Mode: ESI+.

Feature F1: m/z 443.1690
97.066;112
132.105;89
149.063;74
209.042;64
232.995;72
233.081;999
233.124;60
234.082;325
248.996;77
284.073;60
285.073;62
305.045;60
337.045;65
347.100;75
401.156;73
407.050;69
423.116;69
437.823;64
Best ion formula, uncertain: C22H28NaO8+. (p = 0.78). Retention time: 0.9 min.
Peaks: 401.156 = C20H26NaO7+ | 285.073 = C14H14NaO5+ | 233.081 = C13H13O4+ | 209.042 = C8H10NaO5+

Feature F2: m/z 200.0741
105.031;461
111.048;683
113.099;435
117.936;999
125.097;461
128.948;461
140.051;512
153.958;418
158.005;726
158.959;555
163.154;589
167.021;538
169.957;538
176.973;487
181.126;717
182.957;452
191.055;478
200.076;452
No annotation. Retention time: 1.2 min.

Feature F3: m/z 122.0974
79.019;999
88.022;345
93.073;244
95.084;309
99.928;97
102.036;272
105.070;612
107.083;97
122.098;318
Ion formula C8H12N+; adduct and structure open. Much of the strong signal is not assigned to this ion. Retention time: 1.6 min.

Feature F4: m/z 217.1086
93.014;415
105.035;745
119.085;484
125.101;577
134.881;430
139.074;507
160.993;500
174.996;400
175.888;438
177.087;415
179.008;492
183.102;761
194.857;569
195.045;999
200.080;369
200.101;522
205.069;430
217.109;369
Best ion formula, uncertain: C10H17O5+. A better scan would help confirm this. Much of the strong signal is not assigned to this ion. Retention time: 2.3 min.

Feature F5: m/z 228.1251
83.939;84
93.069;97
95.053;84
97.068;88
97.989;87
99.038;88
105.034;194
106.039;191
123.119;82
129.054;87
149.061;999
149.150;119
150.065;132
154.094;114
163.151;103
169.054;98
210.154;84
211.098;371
Neutral losses: NH3 to 211.098. By mass alone: 106.039 C5H4N3+, 93.069 C7H9+. Retention time: 2.9 min.

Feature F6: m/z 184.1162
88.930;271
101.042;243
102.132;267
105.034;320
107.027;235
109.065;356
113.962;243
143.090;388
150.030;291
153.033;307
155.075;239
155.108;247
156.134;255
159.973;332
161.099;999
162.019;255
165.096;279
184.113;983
No confident match or formula. Retention time: 3.3 min.

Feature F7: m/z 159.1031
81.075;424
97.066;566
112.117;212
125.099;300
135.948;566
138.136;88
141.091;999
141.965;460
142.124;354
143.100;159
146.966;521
Neutral losses: H2O to 141.091. By mass alone: 141.091 C8H13O2+. Retention time: 4.1 min.

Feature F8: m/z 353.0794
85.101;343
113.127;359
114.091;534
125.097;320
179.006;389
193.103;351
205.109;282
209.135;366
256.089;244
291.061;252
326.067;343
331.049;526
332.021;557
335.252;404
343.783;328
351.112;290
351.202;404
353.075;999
Neutral losses: HCN to 326.067. By mass alone: 114.091 C6H12NO+, 85.101 C6H13+. Retention time: 4.3 min.

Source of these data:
Species: Homo sapiens
MS platform: maXis
Preparation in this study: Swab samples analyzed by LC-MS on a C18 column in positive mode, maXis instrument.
Material: skin swab, foot
Method: C18 column, positive mode, maXis
Study: Surferbiome London
Keywords: surferbiome, american gut
Repository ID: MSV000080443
